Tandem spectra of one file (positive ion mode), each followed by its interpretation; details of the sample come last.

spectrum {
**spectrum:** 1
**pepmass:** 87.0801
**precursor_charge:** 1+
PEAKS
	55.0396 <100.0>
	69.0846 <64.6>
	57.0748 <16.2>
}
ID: Tentative composition C5H11O+. This scan alone may not settle the call. Some main peaks are unassigned, so the spectrum may be mixed. Retention 14.1 min.

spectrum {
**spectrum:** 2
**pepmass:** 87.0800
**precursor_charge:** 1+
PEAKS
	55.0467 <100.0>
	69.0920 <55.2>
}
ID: Ion formula C5H11O+; adduct and structure open. This scan alone may not settle the call. Some main peaks are unassigned, so the spectrum may be mixed. Retention 14.0 min.

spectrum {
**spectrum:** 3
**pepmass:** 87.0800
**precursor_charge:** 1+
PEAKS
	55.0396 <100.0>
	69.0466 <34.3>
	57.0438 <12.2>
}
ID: Tentative composition C5H11O+. This scan alone may not settle the call. Some main peaks are unassigned, so the spectrum may be mixed. Retention 13.8 min.

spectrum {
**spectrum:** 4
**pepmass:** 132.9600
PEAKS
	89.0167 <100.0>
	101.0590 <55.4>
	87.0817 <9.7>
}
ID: Reads as inorganic or metal-containing ion. This scan alone may not settle the call. Retention 13.8 min.

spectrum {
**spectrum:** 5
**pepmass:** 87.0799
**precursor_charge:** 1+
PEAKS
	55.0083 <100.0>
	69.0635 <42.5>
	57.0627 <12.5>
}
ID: Ion formula C5H11O+; adduct and structure open. This scan alone may not settle the call. Some main peaks are unassigned, so the spectrum may be mixed. Retention 13.7 min.

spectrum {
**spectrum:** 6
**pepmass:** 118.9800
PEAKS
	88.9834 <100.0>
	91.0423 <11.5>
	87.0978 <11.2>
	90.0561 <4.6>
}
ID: Reads as inorganic or metal-containing ion. This scan alone may not settle the call. Retention 14.0 min.

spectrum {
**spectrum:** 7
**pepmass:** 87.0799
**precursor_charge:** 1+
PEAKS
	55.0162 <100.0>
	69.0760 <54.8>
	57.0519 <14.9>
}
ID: Tentative composition C5H11O+. This scan alone may not settle the call. Some main peaks are unassigned, so the spectrum may be mixed. Retention 13.9 min.

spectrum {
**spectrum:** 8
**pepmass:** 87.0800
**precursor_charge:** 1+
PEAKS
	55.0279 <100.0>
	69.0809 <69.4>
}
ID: Tentative composition C5H11O+. This scan alone may not settle the call. Some main peaks are unassigned, so the spectrum may be mixed. Retention 14.1 min.

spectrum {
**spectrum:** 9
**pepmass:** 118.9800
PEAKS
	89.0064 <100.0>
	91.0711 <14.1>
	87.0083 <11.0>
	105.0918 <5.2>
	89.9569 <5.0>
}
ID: Reads as inorganic or metal-containing ion. This scan alone may not settle the call. Retention 13.9 min.

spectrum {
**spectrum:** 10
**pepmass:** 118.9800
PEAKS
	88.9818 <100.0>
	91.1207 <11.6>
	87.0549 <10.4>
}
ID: Reads as inorganic or metal-containing ion. This scan alone may not settle the call. Retention 13.9 min.

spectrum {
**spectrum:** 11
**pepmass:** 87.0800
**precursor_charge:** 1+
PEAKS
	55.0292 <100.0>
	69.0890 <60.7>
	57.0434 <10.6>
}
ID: Tentative composition C5H11O+. This scan alone may not settle the call. Some main peaks are unassigned, so the spectrum may be mixed. Retention 14.1 min.

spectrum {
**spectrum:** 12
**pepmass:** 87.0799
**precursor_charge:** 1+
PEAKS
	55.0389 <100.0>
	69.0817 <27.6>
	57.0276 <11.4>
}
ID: Tentative composition C5H11O+. This scan alone may not settle the call. Some main peaks are unassigned, so the spectrum may be mixed. Retention 13.7 min.

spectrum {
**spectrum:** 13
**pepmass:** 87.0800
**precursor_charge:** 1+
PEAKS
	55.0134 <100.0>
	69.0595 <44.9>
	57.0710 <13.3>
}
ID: Tentative composition C5H11O+. This scan alone may not settle the call. Some main peaks are unassigned, so the spectrum may be mixed. Retention 14.0 min.

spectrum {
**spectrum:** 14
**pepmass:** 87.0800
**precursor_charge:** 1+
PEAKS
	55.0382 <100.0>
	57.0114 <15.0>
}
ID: Tentative composition C5H11O+. This scan alone may not settle the call. Some main peaks are unassigned, so the spectrum may be mixed. Retention 14.2 min.

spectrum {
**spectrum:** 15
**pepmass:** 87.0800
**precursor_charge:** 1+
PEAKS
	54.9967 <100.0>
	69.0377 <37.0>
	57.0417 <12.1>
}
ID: Tentative composition C5H11O+. This scan alone may not settle the call. Some main peaks are unassigned, so the spectrum may be mixed. Retention 13.8 min.

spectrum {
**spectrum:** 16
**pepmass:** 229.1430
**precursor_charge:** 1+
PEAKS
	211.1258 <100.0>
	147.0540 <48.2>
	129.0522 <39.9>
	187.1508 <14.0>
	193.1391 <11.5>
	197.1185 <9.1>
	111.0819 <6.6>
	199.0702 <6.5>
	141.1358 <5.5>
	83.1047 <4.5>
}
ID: Tentative composition C12H21O4+. This scan alone may not settle the call. Some main peaks are unassigned, so the spectrum may be mixed. Retention 14.2 min.

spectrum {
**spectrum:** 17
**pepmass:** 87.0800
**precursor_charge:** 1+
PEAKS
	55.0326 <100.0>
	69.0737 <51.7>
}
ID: Tentative composition C5H11O+. This scan alone may not settle the call. Some main peaks are unassigned, so the spectrum may be mixed. Retention 14.0 min.

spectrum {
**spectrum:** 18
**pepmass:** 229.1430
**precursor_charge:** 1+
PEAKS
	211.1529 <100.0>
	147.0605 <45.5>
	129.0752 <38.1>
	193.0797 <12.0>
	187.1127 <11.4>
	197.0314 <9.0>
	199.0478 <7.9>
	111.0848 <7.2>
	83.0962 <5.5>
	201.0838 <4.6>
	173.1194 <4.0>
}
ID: Tentative composition C12H21O4+. This scan alone may not settle the call. Some main peaks are unassigned, so the spectrum may be mixed. Retention 14.2 min.

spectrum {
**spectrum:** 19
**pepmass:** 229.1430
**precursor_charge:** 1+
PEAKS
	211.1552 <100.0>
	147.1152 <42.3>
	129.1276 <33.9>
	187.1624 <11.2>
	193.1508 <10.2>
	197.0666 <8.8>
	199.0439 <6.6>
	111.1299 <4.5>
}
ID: Tentative composition C12H21O4+. This scan alone may not settle the call. Some main peaks are unassigned, so the spectrum may be mixed. Retention 14.3 min.

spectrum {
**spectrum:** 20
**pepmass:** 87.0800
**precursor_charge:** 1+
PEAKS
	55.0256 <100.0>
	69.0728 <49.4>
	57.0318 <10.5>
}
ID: Ion formula C5H11O+; adduct and structure open. This scan alone may not settle the call. Some main peaks are unassigned, so the spectrum may be mixed. Retention 13.9 min.

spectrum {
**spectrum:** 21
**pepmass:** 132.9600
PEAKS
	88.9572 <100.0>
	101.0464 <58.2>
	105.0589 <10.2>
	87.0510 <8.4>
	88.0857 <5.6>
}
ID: Reads as inorganic or metal-containing ion. This scan alone may not settle the call. Retention 14.0 min.

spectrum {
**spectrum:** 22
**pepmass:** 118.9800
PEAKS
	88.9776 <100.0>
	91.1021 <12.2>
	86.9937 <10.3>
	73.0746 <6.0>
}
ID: Reads as inorganic or metal-containing ion. This scan alone may not settle the call. Retention 13.9 min.

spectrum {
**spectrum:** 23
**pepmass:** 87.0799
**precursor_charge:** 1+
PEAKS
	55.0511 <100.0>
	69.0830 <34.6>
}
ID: Ion formula C5H11O+; adduct and structure open. This scan alone may not settle the call. Some main peaks are unassigned, so the spectrum may be mixed. Retention 13.9 min.

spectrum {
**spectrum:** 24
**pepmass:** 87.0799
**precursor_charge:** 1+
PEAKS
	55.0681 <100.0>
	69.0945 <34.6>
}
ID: Ion formula C5H11O+; adduct and structure open. This scan alone may not settle the call. Some main peaks are unassigned, so the spectrum may be mixed. Retention 13.7 min.

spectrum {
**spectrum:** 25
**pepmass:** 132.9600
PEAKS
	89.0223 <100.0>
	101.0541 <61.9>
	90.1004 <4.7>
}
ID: Reads as inorganic or metal-containing ion. This scan alone may not settle the call. Retention 14.0 min.

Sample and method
Organism: Homo sapiens
Acquired on: LTQ Orbitrap Velos (Thermo Scientific)
Material: maternal plasma
Study: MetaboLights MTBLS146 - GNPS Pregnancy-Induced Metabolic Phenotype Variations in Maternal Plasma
Keywords: Homo sapiens
Accession: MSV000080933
